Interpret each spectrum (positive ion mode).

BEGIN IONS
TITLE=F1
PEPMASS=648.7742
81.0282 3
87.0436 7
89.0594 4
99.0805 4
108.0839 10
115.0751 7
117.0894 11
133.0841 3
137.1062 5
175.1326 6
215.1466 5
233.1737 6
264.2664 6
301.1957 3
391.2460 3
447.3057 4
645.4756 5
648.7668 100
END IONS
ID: Low-mass fragments fit 115.0751 C6H11O2+, 99.0805 C6H11O+, 89.0594 C4H9O2+, 87.0436 C4H7O2+. Commonly read as 89.0594 (polyethylene glycol unit), though other structures fit. Eluted at 516 s.

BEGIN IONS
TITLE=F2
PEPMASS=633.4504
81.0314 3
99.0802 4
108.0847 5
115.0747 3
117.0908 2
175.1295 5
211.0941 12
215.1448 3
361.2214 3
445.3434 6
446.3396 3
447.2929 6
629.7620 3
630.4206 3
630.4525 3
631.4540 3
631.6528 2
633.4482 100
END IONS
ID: Ion formula probably C39H62NaO5+. Another ion of the same compound would help confirm this. Eluted at 514 s.

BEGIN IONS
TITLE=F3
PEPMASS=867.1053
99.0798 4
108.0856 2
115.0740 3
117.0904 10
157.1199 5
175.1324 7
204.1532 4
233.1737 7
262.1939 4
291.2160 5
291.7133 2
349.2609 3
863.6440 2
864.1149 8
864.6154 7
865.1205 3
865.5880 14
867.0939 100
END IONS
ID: Not annotated. Eluted at 512 s.

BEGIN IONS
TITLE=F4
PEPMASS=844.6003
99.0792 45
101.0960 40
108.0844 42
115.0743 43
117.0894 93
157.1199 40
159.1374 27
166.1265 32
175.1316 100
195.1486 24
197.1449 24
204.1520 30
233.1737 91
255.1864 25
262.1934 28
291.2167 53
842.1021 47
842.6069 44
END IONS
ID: Low-mass fragments fit 101.0960 C6H13O+. Eluted at 516 s.

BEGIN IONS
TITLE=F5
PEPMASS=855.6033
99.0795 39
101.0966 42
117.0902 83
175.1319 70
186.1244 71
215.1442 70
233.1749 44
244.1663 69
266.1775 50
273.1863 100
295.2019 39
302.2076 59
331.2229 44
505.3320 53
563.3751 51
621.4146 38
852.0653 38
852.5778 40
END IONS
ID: Low-mass fragments fit 101.0966 C6H13O+. Eluted at 515 s.

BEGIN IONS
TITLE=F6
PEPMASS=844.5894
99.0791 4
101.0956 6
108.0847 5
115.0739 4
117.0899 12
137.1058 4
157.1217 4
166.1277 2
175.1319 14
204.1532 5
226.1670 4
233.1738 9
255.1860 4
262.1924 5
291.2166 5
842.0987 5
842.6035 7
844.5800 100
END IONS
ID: No annotation. Eluted at 516 s.

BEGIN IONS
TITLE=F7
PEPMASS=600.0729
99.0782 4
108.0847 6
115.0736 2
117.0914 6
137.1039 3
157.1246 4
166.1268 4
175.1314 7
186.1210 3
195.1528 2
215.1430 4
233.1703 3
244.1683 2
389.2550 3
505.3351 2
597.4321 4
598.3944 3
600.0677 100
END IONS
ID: Low-mass fragments fit 117.0914 C6H13O2+. Eluted at 512 s.

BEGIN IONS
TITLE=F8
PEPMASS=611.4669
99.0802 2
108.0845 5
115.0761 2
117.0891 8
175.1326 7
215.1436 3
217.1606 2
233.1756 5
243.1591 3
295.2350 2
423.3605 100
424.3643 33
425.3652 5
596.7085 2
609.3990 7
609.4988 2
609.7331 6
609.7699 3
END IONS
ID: Ion formula probably C39H63O5+. A better scan would help confirm this. (p = 0.82). Eluted at 515 s.
